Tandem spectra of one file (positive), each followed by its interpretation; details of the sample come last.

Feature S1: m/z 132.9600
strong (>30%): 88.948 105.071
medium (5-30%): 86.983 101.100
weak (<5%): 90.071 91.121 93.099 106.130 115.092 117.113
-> Likely inorganic or metal-containing ion. A better scan would help confirm this. (p = 0.78). tR 10.7 min.

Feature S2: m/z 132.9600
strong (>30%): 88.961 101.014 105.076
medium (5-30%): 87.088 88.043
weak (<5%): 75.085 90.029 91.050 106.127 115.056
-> Likely inorganic or metal-containing ion. A better scan would help confirm this. (p = 0.78). tR 10.7 min.

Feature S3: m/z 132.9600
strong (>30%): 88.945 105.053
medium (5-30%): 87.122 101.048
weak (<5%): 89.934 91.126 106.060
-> Likely inorganic or metal-containing ion. A better scan would help confirm this. (p = 0.78). tR 10.8 min.

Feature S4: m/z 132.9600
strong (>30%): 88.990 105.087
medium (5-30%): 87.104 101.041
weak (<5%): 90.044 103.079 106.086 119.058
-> Likely inorganic or metal-containing ion. A better scan would help confirm this. (p = 0.78). tR 10.8 min.

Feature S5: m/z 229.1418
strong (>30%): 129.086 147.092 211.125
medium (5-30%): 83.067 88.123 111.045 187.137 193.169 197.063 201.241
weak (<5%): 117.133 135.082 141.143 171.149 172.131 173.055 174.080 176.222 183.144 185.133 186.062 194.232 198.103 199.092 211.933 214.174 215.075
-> Tentative composition C12H21O4+. A better scan would help confirm this. Much of the strong signal is not assigned to this ion. tR 10.8 min.

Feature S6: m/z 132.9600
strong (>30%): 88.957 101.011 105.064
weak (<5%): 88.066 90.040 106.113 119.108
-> Likely inorganic or metal-containing ion. A better scan would help confirm this. (p = 0.78). tR 10.8 min.

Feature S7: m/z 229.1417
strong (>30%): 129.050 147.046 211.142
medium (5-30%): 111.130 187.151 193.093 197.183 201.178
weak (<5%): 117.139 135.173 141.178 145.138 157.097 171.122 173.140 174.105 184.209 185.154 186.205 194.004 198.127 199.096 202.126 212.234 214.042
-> Tentative composition C12H21O4+. A better scan would help confirm this. Much of the strong signal is not assigned to this ion. tR 10.7 min.

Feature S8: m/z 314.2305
strong (>30%): 255.233 [C16H31O2+ loss of CHNO2]
medium (5-30%): 135.149 153.134
weak (<5%): 107.138 144.175 255.959 270.192 282.209 296.194 297.258
-> Tentative composition C17H32NO4+. A better scan would help confirm this. (p = 0.66). tR 10.8 min.

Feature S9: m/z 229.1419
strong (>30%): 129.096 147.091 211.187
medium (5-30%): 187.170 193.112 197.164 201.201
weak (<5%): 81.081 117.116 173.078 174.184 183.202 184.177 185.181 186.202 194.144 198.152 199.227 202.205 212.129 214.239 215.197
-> Tentative composition C12H21O4+. A better scan would help confirm this. Much of the strong signal is not assigned to this ion. tR 10.7 min.

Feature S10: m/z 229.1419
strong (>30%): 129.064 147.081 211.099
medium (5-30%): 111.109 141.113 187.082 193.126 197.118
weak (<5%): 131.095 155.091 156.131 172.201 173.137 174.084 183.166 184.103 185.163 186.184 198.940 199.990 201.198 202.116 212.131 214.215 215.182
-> Tentative composition C12H21O4+. A better scan would help confirm this. Much of the strong signal is not assigned to this ion. tR 10.7 min.

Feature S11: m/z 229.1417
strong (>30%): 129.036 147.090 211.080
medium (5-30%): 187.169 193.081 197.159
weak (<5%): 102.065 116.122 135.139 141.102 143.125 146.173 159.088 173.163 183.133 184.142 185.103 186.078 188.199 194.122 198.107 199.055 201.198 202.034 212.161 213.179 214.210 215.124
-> Tentative composition C12H21O4+. A better scan would help confirm this. Much of the strong signal is not assigned to this ion. tR 10.7 min.

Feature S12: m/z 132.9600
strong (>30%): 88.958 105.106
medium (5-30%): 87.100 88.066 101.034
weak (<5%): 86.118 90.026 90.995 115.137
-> Likely inorganic or metal-containing ion. A better scan would help confirm this. (p = 0.78). tR 10.7 min.

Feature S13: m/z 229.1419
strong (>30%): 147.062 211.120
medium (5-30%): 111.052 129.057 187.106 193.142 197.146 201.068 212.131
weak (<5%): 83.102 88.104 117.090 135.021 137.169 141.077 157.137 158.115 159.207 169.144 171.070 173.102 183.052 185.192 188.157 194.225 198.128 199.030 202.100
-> Tentative composition C12H21O4+. A better scan would help confirm this. Much of the strong signal is not assigned to this ion. tR 10.7 min.

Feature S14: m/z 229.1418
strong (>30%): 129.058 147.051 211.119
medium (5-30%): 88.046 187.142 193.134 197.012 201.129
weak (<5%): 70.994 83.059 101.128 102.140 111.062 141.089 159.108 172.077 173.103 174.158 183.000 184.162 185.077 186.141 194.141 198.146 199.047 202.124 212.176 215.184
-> Tentative composition C12H21O4+. A better scan would help confirm this. Much of the strong signal is not assigned to this ion. tR 10.8 min.

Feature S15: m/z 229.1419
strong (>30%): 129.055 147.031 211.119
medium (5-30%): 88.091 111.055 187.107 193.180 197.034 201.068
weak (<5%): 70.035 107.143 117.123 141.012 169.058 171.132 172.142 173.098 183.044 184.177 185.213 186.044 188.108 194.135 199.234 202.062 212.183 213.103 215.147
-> Tentative composition C12H21O4+. A better scan would help confirm this. Much of the strong signal is not assigned to this ion. tR 10.8 min.

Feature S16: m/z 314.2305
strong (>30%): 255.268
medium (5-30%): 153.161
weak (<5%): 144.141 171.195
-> Tentative composition C17H32NO4+. A better scan would help confirm this. Much of the strong signal is not assigned to this ion. tR 10.7 min.

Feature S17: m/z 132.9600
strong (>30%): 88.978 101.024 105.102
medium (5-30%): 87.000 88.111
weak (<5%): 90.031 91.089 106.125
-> Likely inorganic or metal-containing ion. A better scan would help confirm this. (p = 0.78). tR 10.7 min.

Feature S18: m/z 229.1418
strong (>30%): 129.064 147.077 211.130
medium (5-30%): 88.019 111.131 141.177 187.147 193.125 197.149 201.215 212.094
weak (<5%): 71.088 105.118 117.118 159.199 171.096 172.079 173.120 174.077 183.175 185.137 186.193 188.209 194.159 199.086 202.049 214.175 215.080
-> C12H21O4+; most likely C12H20O4 as [M+H]+. No structure assigned. Much of the strong signal is not assigned to this ion. tR 10.7 min.

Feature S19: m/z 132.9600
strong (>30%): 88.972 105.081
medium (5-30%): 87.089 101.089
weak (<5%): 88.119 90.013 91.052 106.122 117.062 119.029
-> Likely inorganic or metal-containing ion. A better scan would help confirm this. (p = 0.78). tR 10.7 min.

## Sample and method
Source: Homo sapiens
Acquired on: LTQ Orbitrap Velos (Thermo Scientific)
Material: maternal plasma
Dataset: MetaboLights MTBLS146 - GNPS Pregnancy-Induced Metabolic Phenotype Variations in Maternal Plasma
Keywords: Homo sapiens
Repository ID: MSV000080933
